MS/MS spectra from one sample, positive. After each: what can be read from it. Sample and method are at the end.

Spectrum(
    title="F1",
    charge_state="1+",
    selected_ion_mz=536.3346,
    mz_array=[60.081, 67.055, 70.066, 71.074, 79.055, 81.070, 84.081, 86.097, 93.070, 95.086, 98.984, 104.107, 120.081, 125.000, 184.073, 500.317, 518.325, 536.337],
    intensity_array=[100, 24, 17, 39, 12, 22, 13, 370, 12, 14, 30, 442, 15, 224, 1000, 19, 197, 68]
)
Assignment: Likely formula C26H50NO8P ([M+H]+, ion C26H51NO8P+). (p = 0.98). RT 2.6 min.
Annotated peaks: 60.081 C3H10N+; 86.097 C5H12N+; 104.107 C5H14NO+; 125.000 C2H6O4P+; 184.073 C5H15NO4P+; 518.325 C26H49NO7P+ loss of H2O; 536.337 precursor

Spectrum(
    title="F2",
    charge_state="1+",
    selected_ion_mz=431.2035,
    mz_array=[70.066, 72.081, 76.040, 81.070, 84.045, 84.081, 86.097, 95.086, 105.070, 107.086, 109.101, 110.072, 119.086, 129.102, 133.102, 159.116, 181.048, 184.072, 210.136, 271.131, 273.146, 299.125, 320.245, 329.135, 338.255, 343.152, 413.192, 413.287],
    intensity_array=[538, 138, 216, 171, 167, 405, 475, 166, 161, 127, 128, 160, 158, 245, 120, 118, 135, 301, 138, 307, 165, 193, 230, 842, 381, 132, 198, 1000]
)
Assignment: By mass alone: 133.102 C10H13+, 119.086 C9H11+, 109.101 C8H13+, 107.086 C8H11+, 105.070 C8H9+, 95.086 C7H11+, 86.097 C5H12N+, 84.081 C5H10N+, 84.045 C4H6NO+, 81.070 C6H9+, 76.040 C2H6NO2+, 72.081 C4H10N+, 70.066 C4H8N+. Commonly read as 84.081 (lysine or pipecolate immonium), 84.045 (glutamate or glutamine fragment), 70.066 (proline immonium), though other structures fit. No confident formula. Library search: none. RT 2.6 min.

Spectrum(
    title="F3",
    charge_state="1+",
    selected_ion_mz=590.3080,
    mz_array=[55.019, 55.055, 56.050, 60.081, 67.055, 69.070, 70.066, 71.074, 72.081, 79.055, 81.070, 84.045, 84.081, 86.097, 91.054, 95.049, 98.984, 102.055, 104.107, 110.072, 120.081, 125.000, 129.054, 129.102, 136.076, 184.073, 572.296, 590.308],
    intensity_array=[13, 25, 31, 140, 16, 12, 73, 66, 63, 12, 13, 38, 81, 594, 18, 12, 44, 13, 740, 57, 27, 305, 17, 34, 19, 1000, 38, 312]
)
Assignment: Tentative composition C28H49NO10P+. (p = 0.75). RT 2.6 min.
Annotated peaks: 60.081 C3H10N+; 70.066 C4H8N+; 72.081 C4H10N+; 84.081 C5H10N+; 86.097 C5H12N+; 98.984 H4O4P+; 104.107 C5H14NO+; 125.000 C2H6O4P+; 184.073 C5H15NO4P+; 590.308 precursor

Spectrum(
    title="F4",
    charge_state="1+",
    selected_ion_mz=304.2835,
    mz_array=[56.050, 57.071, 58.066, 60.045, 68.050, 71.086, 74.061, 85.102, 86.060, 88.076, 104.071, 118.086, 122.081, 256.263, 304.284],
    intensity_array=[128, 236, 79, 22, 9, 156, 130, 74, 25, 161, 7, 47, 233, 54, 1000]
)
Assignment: Likely formula C17H37NO3 ([M+H]+, ion C17H38NO3+). (p = 0.83). RT 2.7 min.
Possible structures for C17H37NO3 [M+H]+ (probability): N,N-bis(2-hydroxyethyl)tridecan-1-amine oxide, CCCCCCCCCCCCC[N+]([O-])(CCO)CCO, p=49%; something else, p=51%
Annotated peaks: 56.050 C3H6N+; 57.071 C4H9+; 58.066 C3H8N+; 60.045 C2H6NO+; 71.086 C5H11+; 74.061 C3H8NO+; 85.102 C6H13+; 86.060 C4H8NO+; 88.076 C4H10NO+; 118.086 C5H12NO2+ loss of C12H26O; 122.081 C4H12NO3+ loss of C13H26; 256.263 C16H34NO+ loss of CH4O2; 304.284 precursor

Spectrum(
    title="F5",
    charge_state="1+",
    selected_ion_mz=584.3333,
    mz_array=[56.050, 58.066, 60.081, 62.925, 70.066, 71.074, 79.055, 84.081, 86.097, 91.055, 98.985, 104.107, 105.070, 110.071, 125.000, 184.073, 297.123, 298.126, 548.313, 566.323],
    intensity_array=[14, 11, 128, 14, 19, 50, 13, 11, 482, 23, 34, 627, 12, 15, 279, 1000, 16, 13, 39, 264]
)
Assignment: Tentatively the lipid LPC 22:6;O (C30H50NO8P, [M+H]+). (p = 0.59). RT 2.7 min.
Annotated peaks: 60.081 C3H10N+; 86.097 C5H12N+; 104.107 C5H14NO+; 125.000 C2H6O4P+; 184.073 C5H15NO4P+; 566.323 C30H49NO7P+ loss of H2O

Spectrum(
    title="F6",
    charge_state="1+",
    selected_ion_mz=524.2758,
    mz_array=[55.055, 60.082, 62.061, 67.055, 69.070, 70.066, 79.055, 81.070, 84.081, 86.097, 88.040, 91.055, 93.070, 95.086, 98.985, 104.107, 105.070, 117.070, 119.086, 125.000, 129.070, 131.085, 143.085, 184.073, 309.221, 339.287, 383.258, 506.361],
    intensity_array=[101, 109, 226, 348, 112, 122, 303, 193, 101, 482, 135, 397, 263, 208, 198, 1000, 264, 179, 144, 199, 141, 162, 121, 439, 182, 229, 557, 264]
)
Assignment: Precursor loses C2H8NO4P to 383.258. Candidate ion formulas, none certain: C27H43NO7P+ 0.73. If right, neutral C27H42NO7P, [M+H]+. If C27H43NO7P+: fragments: 184.073 C5H15NO4P+, 143.085 C11H11+, 131.085 C10H11+, 129.070 C10H9+, 125.000 C2H6O4P+, 119.086 C9H11+, 117.070 C9H9+, 105.070 C8H9+, 104.107 C5H14NO+, 98.985 H4O4P+, 95.086 C7H11+, 93.070 C7H9+, 91.055 C7H7+, 88.040 C3H6NO2+, 86.097 C5H12N+, 84.081 C5H10N+, 81.070 C6H9+, 79.055 C6H7+, 70.066 C4H8N+, 69.070 C5H9+, 67.055 C5H7+, 62.061 C2H8NO+, 60.082 C3H10N+, 55.055 C4H7+. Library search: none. RT 2.7 min.

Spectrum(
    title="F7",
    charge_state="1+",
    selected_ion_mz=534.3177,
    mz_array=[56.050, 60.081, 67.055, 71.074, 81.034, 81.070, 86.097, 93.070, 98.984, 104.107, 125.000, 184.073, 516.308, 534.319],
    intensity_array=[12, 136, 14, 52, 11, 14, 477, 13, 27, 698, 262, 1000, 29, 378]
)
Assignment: Probably PC 18:2, C26H48NO8P, as [M+H]+. (p = 0.72). RT 2.7 min.
Annotated peaks: 60.081 C3H10N+; 86.097 C5H12N+; 104.107 C5H14NO+; 125.000 C2H6O4P+; 184.073 C5H15NO4P+; 534.319 precursor

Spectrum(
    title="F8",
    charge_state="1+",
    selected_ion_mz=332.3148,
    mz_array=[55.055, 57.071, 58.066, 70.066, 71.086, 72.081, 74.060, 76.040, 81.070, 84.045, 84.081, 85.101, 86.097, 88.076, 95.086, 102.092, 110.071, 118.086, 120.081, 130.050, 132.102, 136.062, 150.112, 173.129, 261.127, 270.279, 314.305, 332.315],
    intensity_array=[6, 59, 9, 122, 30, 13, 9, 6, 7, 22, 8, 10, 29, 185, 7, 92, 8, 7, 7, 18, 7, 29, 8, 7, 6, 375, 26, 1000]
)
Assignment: Likely formula C19H41NO3 ([M+H]+, ion C19H42NO3+). Class: Organonitrogen compounds. (p = 0.90). RT 2.7 min.
Possible structures for C19H41NO3 [M+H]+ (probability): CCCCCCCCCCCCCN(CCO)CCOCCO (in silico), p=20%; something else, p=80%
Annotated peaks: 57.071 C4H9+; 70.066 C4H8N+; 71.086 C5H11+; 84.045 C4H6NO+; 86.097 C5H12N+; 88.076 C4H10NO+; 102.092 C5H12NO+; 270.279 C17H36NO+ loss of C2H6O2; 314.305 C19H40NO2+ loss of H2O; 332.315 precursor

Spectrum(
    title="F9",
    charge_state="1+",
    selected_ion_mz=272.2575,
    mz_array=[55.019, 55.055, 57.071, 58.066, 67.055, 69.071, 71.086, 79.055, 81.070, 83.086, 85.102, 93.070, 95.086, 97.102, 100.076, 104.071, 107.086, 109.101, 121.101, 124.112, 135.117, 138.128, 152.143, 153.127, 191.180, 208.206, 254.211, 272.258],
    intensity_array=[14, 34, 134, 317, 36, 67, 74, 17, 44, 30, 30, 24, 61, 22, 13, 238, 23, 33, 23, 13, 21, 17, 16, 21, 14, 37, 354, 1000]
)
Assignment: Ion formula C16H34NO2+; adduct and structure open. (p = 1.00). RT 2.7 min.
Annotated peaks: 55.055 C4H7+; 57.071 C4H9+; 58.066 C3H8N+; 67.055 C5H7+; 69.071 C5H9+; 71.086 C5H11+; 79.055 C6H7+ loss of C10H27NO2; 81.070 C6H9+ loss of C10H25NO2; 83.086 C6H11+ loss of C10H23NO2; 85.102 C6H13+ loss of C10H21NO2; 93.070 C7H9+ loss of C9H25NO2; 95.086 C7H11+ loss of C9H23NO2; 97.102 C7H13+ loss of C9H21NO2; 104.071 C4H10NO2+ loss of C12H24; 107.086 C8H11+ loss of C8H23NO2; 109.101 C8H13+ loss of C8H21NO2; 121.101 C9H13+ loss of C7H21NO2; 135.117 C10H15+ loss of C6H19NO2; 138.128 C9H16N+ loss of C7H18O2; 208.206 C14H26N+ loss of C2H8O2; 272.258 precursor

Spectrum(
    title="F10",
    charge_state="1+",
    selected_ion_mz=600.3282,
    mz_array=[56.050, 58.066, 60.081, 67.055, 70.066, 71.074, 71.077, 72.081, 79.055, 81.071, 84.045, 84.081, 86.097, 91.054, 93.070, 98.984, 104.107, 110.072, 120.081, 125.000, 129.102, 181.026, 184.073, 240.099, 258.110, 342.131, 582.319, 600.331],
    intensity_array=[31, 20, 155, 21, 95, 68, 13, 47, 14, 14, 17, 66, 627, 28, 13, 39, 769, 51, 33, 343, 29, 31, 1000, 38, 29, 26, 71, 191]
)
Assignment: Likely formula C30H50NO9P ([M+H]+, ion C30H51NO9P+). (p = 0.73). RT 2.7 min.
Annotated peaks: 60.081 C3H10N+; 70.066 C4H8N+; 72.081 C4H10N+; 84.081 C5H10N+; 86.097 C5H12N+; 104.107 C5H14NO+; 125.000 C2H6O4P+; 184.073 C5H15NO4P+; 582.319 C30H49NO8P+ loss of H2O; 600.331 precursor

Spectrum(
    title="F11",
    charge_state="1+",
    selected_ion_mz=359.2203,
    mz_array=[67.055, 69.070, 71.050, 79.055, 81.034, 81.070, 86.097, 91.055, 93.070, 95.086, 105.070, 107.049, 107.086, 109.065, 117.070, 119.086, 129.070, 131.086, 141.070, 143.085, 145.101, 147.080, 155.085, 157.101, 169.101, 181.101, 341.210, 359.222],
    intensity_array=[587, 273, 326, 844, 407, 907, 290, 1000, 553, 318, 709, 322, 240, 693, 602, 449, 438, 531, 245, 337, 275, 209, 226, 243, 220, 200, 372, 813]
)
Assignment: Precursor loses H2O to 341.210. By mass alone: 169.101 C13H13+, 157.101 C12H13+, 155.085 C12H11+, 145.101 C11H13+, 143.085 C11H11+, 141.070 C11H9+, 131.086 C10H11+, 129.070 C10H9+, 119.086 C9H11+, 117.070 C9H9+, 107.086 C8H11+, 107.049 C7H7O+, 105.070 C8H9+, 95.086 C7H11+, 93.070 C7H9+, 91.055 C7H7+, 86.097 C5H12N+, 81.070 C6H9+, 81.034 C5H5O+, 79.055 C6H7+, 71.050 C4H7O+, 69.070 C5H9+, 67.055 C5H7+. Commonly read as 91.055 (benzyl or tropylium), 86.097 (leucine or isoleucine immonium), though other structures fit. No confident formula. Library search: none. RT 2.7 min.

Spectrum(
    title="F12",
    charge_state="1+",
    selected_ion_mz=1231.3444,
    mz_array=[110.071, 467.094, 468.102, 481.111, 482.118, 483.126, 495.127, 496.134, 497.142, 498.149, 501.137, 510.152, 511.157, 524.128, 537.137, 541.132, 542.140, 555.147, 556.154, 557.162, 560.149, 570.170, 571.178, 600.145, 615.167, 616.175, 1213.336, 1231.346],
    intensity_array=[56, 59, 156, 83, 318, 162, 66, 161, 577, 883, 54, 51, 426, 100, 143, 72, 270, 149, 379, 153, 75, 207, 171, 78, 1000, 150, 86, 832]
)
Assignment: By mass alone: 110.071 C5H8N3+. No confident formula. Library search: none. RT 2.8 min.

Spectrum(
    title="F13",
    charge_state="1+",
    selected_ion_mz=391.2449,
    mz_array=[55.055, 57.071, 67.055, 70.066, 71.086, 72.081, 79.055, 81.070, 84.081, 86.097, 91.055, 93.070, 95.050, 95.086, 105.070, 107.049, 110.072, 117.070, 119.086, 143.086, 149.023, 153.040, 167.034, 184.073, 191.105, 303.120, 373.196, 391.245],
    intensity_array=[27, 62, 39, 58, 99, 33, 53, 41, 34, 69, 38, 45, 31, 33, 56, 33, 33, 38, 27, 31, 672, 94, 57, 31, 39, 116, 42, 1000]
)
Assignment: By mass alone: 117.070 C9H9+, 105.070 C8H9+, 93.070 C7H9+, 91.055 C7H7+, 86.097 C5H12N+, 84.081 C5H10N+, 81.070 C6H9+, 79.055 C6H7+, 71.086 C5H11+, 70.066 C4H8N+, 67.055 C5H7+, 57.071 C4H9+. No confident formula. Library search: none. RT 2.8 min.

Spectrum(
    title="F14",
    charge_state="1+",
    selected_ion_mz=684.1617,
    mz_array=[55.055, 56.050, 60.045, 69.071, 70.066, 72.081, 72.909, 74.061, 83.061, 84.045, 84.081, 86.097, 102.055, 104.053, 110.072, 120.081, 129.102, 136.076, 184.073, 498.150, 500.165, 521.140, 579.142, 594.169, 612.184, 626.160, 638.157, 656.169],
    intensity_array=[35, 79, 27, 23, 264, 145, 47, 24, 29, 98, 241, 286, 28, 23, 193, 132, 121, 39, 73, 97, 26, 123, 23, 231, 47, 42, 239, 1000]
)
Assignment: Precursor loses CO to 656.169, CH2O2 to 638.157. By mass alone: 120.081 C8H10N+, 110.072 C5H8N3+, 86.097 C5H12N+, 84.081 C5H10N+, 84.045 C4H6NO+, 72.081 C4H10N+, 70.066 C4H8N+, 56.050 C3H6N+. Commonly read as 110.072 (histidine immonium), 84.081 (lysine or pipecolate immonium), 70.066 (proline immonium), though other structures fit. No confident formula. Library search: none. RT 2.8 min.

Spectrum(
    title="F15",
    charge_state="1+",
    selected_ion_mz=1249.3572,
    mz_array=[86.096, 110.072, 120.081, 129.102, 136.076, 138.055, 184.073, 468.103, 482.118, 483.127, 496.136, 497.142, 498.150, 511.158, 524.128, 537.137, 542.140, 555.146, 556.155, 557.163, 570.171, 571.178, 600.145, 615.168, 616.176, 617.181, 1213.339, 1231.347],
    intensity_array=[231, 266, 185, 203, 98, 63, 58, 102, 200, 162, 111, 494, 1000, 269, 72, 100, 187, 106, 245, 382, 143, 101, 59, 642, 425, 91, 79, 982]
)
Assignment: By mass alone: 120.081 C8H10N+, 110.072 C5H8N3+, 86.096 C5H12N+. Commonly read as 120.081 (phenylalanine immonium), 110.072 (histidine immonium), though other structures fit. No confident formula. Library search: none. RT 2.8 min.

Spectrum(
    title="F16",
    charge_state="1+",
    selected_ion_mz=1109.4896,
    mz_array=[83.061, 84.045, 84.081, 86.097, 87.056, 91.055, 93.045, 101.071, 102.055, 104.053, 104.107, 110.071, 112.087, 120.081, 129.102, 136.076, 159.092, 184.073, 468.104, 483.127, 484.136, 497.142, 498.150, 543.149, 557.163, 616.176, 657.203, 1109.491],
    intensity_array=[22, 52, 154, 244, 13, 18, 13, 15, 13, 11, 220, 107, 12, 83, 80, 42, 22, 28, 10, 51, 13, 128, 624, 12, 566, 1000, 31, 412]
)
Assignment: By mass alone: 120.081 C8H10N+, 110.071 C5H8N3+, 104.107 C5H14NO+, 86.097 C5H12N+, 84.081 C5H10N+, 84.045 C4H6NO+. Commonly read as 104.107 (choline), 84.081 (lysine or pipecolate immonium), though other structures fit. No confident formula. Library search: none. RT 2.8 min.

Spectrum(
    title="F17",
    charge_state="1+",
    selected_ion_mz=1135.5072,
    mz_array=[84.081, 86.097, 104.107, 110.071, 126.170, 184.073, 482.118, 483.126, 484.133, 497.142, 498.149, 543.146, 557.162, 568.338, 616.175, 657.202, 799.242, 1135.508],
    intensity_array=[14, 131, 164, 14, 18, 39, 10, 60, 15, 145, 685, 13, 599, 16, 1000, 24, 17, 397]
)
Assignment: By mass alone: 104.107 C5H14NO+, 86.097 C5H12N+. Commonly read as 104.107 (choline), though other structures fit. No confident formula. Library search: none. RT 2.9 min.

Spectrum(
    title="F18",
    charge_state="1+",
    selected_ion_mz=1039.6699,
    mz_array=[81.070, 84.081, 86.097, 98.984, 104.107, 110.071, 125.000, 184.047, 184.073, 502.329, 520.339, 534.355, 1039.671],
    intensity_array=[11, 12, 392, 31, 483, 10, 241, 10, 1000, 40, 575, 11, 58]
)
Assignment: Tentative composition C52H101N2O14P2+. (p = 0.80). RT 2.9 min.
Annotated peaks: 86.097 C5H12N+; 104.107 C5H14NO+; 125.000 C2H6O4P+; 184.073 C5H15NO4P+; 502.329 C26H49NO6P+; 1039.671 precursor

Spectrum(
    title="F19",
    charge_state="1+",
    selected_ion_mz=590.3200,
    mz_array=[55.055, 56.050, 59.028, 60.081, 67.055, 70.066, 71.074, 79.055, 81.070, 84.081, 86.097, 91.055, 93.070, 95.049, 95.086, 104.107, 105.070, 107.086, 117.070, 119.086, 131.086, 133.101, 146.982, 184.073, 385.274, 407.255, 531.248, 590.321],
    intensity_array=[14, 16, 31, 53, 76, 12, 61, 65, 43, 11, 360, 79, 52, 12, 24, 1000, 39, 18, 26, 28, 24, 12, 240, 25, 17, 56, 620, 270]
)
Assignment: Tentatively the lipid LPC 22:6 (C30H50NO7P, [M+Na]+). (p = 0.70). RT 2.9 min.
Annotated peaks: 60.081 C3H10N+; 67.055 C5H7+; 79.055 C6H7+; 81.070 C6H9+; 86.097 C5H12N+; 91.055 C7H7+; 93.070 C7H9+; 104.107 C5H14NO+; 146.982 C2H5NaO4P+; 531.248 C27H41NaO7P+ loss of C3H9N; 590.321 precursor

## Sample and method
Source: Golden Syrian hamster
Instrument: Q Exactive Plus
Preparation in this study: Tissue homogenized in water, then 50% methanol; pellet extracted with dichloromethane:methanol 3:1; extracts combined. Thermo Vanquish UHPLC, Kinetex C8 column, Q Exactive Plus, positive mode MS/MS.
Health: infected with Leishmania donovani
Treatment: no antibiotics
Material: liver
Method: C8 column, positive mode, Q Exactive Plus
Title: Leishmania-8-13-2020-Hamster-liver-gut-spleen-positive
